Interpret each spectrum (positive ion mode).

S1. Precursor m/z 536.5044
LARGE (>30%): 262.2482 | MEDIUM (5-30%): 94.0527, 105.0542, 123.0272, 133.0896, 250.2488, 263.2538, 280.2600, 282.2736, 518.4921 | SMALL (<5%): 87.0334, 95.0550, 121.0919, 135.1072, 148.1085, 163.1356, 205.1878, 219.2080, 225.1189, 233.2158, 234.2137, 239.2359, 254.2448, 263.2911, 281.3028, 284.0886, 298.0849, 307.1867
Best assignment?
Ion formula probably C34H66NO3+. Much of the strong signal is not assigned to this ion. RT = 10.6 min

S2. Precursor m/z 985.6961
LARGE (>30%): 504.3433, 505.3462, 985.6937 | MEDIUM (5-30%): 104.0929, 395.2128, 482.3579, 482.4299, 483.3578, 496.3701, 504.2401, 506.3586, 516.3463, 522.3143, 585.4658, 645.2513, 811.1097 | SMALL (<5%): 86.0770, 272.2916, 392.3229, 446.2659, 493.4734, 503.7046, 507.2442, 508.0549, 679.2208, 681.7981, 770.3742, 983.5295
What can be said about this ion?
Ion formula probably C48H104N2NaO12P2+. This ion alone may not settle the call. RT = 6.6 min

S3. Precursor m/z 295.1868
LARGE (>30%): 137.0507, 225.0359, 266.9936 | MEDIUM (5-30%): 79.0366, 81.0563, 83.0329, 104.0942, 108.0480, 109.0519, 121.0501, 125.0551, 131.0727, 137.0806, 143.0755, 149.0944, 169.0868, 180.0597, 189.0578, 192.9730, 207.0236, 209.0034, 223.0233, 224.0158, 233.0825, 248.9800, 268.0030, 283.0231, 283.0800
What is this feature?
No formula scored well. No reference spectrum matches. RT = 5.9 min

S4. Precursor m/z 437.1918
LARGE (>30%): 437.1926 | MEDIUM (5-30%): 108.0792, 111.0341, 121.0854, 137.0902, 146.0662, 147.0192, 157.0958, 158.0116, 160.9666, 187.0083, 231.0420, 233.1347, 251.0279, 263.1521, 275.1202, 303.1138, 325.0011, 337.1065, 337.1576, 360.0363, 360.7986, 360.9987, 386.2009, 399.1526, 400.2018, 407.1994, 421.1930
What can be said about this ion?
Ion formula probably C24H30NaO6+. This ion alone may not settle the call. Much of the strong signal is not assigned to this ion. RT = 5.6 min

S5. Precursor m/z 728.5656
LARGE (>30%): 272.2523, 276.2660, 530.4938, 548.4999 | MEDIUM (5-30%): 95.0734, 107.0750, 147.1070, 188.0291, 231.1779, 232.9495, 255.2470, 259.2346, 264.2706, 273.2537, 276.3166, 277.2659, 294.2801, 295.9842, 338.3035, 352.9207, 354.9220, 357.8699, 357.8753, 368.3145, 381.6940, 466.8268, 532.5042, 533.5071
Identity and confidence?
Ion formula probably C41H78NO9+. This scan alone may not settle the call. Much of the strong signal is not assigned to this ion. RT = 9.6 min

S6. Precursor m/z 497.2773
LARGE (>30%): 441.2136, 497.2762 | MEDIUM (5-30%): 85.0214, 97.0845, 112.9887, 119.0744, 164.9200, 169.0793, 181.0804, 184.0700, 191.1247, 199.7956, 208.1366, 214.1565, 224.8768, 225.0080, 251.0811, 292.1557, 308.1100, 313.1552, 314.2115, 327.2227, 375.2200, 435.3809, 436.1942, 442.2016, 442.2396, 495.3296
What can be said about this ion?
Ion formula probably C30H38N2NaO3+. This ion alone may not settle the call. RT = 8.2 min

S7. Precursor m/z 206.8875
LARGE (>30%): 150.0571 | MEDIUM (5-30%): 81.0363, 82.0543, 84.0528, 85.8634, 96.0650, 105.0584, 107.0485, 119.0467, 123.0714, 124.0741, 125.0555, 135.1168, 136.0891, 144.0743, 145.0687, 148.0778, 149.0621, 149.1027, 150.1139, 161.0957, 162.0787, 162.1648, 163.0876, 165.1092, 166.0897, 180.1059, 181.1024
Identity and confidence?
No formula scored well. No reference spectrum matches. RT = 12.0 min

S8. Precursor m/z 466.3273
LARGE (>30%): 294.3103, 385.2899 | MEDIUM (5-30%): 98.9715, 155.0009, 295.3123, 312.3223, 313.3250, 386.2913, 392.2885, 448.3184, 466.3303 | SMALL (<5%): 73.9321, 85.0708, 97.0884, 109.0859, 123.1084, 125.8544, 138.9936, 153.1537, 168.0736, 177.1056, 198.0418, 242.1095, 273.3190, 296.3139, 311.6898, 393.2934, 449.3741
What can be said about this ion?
Ion formula probably C23H49NO6P+. RT = 7.0 min

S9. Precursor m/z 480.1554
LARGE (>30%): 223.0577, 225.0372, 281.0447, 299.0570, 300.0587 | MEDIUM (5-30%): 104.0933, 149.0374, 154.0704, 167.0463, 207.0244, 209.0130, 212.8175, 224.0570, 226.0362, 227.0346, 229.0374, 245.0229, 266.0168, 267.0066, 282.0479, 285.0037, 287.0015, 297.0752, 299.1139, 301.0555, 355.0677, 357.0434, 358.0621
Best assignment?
No formula scored well. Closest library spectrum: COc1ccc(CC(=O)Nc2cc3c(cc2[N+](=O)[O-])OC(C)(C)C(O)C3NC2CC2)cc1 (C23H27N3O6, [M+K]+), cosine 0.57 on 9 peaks; too weak to name it. RT = 7.5 min

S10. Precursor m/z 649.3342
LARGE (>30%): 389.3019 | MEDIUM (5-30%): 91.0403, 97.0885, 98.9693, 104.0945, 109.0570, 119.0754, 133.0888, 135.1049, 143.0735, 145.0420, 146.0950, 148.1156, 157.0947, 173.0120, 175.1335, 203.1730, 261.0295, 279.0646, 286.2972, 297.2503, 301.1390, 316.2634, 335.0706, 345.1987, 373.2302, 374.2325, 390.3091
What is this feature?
Ion formula probably C36H50NaO9+. This ion alone may not settle the call. RT = 6.7 min

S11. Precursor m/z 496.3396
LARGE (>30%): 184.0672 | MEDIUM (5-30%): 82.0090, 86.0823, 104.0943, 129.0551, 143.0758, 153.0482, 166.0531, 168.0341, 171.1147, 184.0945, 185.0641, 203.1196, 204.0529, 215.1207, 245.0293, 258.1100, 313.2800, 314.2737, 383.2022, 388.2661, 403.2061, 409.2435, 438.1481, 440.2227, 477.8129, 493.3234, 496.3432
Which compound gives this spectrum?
Ion formula probably C24H51NO7P+. Much of the strong signal is not assigned to this ion. RT = 6.4 min

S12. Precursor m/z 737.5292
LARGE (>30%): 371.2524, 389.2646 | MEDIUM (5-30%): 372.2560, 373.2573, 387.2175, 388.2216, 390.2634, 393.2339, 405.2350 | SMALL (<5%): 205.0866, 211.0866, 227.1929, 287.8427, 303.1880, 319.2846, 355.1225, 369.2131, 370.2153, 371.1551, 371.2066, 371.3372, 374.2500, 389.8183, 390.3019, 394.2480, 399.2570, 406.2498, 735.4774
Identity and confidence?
Formula candidates: C41H73N2O9+, score 0.20. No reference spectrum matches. RT = 7.0 min

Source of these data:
Species named by the depositors: Porites
Instrument: maXis
Study design: Metabolomics of coral and algal interface samples, with Porites coral listed as the organism. Blanks and pooled QC runs are included.
This injection: method: maXis QTOF
Data set: Coral Interface Metabolomics
Accession: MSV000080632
